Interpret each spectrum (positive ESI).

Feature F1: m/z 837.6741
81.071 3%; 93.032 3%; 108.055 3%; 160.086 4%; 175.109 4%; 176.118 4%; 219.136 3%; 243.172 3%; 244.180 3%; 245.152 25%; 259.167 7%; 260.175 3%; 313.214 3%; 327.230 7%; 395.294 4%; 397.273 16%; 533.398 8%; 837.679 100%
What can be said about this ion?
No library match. Formula: undetermined. Low-mass fragments fit 108.055 C5H6N3+. Retention time: 10.5 min.

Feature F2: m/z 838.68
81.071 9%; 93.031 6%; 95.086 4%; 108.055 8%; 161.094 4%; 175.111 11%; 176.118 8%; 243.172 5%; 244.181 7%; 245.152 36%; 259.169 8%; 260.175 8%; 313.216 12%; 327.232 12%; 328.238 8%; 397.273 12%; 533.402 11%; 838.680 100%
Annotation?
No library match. Formula: undetermined. Low-mass fragments fit 108.055 C5H6N3+. Retention time: 10.6 min.

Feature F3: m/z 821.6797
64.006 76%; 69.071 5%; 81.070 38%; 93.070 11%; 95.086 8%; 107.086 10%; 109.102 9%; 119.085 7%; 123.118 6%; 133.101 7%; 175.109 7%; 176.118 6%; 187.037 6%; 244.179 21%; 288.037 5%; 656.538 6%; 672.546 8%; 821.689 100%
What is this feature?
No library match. Formula: undetermined. Low-mass fragments fit 109.102 C8H13+, 107.086 C8H11+, 95.086 C7H11+, 93.070 C7H9+, 81.070 C6H9+. Retention time: 10.6 min.

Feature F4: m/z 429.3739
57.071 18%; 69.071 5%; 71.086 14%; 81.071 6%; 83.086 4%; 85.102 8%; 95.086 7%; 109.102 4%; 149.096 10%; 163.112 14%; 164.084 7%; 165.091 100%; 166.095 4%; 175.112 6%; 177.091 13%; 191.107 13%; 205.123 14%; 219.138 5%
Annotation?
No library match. Formula: undetermined. Low-mass fragments fit 165.091 C10H13O2+, 163.112 C11H15O+, 149.096 C10H13O+, 95.086 C7H11+. Retention time: 10.6 min.

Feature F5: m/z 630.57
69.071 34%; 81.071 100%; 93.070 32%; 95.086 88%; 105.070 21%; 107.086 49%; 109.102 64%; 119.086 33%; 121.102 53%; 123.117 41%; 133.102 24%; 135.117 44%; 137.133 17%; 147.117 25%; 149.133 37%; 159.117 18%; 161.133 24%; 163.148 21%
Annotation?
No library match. Formula: undetermined. Low-mass fragments fit 149.133 C11H17+, 119.086 C9H11+, 109.102 C8H13+, 107.086 C8H11+, 95.086 C7H11+. Retention time: 10.6 min.

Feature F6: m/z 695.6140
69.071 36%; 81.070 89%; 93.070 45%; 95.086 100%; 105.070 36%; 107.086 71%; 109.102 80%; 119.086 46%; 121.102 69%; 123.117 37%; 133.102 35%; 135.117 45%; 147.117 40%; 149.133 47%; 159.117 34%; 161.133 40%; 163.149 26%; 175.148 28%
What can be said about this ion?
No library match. Formula: undetermined. Low-mass fragments fit 149.133 C11H17+, 119.086 C9H11+, 109.102 C8H13+, 107.086 C8H11+, 95.086 C7H11+. Retention time: 10.6 min.

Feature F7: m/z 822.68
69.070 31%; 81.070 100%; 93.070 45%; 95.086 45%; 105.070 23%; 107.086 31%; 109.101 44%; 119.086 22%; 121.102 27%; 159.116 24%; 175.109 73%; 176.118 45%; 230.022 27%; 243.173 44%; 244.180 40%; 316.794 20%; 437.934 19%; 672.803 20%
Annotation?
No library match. Formula: undetermined. Low-mass fragments fit 109.101 C8H13+, 107.086 C8H11+, 95.086 C7H11+, 93.070 C7H9+, 69.070 C5H9+. Retention time: 10.6 min.

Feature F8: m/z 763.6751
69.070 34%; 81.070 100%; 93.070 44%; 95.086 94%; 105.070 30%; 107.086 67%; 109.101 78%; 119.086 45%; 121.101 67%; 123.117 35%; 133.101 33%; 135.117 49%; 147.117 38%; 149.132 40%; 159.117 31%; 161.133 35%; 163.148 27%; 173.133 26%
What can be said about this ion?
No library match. Formula: undetermined. Low-mass fragments fit 119.086 C9H11+, 109.101 C8H13+, 107.086 C8H11+, 95.086 C7H11+, 81.070 C6H9+. Retention time: 10.6 min.

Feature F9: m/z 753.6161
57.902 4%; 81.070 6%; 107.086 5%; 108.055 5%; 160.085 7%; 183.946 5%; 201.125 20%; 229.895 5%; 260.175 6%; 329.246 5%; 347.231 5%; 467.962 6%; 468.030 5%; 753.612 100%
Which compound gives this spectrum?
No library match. Formula: undetermined. Low-mass fragments fit 107.086 C8H11+, 81.070 C6H9+. Retention time: 10.6 min.

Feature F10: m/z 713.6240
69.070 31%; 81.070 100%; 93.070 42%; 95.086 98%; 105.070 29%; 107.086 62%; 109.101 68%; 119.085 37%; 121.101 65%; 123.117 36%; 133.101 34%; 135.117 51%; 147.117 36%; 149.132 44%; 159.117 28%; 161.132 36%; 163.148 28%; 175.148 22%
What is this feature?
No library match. Formula: undetermined. Low-mass fragments fit 149.132 C11H17+, 109.101 C8H13+, 107.086 C8H11+, 95.086 C7H11+, 81.070 C6H9+. Retention time: 10.6 min.

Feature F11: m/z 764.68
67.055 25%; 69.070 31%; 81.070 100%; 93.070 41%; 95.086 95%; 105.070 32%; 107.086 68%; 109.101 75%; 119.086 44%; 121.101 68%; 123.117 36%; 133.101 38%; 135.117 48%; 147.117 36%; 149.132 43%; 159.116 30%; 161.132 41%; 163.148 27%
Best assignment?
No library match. Formula: undetermined. Low-mass fragments fit 119.086 C9H11+, 109.101 C8H13+, 107.086 C8H11+, 95.086 C7H11+, 81.070 C6H9+. Retention time: 10.6 min.

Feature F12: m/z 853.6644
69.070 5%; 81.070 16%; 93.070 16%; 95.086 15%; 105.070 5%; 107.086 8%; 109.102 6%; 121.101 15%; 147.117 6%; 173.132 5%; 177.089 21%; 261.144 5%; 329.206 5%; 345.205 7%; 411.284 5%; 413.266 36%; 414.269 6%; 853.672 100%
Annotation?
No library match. Formula: undetermined. Low-mass fragments fit 109.102 C8H13+, 107.086 C8H11+, 95.086 C7H11+, 93.070 C7H9+, 81.070 C6H9+. Retention time: 10.6 min.

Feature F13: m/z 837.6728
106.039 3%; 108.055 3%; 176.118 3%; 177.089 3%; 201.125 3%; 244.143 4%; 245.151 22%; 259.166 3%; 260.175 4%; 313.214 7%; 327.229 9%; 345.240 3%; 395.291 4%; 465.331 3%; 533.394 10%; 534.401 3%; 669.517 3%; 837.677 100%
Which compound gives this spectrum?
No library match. Formula: undetermined. Retention time: 10.6 min.

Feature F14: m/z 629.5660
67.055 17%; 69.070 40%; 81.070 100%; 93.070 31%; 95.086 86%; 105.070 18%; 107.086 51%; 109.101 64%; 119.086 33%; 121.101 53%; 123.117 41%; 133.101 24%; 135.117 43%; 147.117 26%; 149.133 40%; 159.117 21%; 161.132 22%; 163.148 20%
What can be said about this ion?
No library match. Formula: undetermined. Low-mass fragments fit 149.133 C11H17+, 109.101 C8H13+, 107.086 C8H11+, 95.086 C7H11+, 81.070 C6H9+. Retention time: 10.6 min.

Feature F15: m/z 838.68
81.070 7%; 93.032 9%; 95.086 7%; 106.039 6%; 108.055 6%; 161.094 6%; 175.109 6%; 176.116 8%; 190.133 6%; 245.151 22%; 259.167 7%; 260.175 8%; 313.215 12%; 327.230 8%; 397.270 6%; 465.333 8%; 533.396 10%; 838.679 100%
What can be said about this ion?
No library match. Formula: undetermined. Low-mass fragments fit 81.070 C6H9+. Retention time: 10.6 min.

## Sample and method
Species: Euphorbiaceae
Instrument: Q-Exactive Plus
Study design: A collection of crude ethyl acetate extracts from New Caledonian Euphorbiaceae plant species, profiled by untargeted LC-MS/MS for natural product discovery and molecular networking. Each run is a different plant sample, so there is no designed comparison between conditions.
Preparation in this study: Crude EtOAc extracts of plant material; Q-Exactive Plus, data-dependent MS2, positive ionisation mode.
Material: plant crude extract
Method: Q-Exactive Plus, ddMS2, positive mode
Extract: ethyl acetate
Setting: New Caledonia
Data set: New Caledonian Euphorbiaceae part1
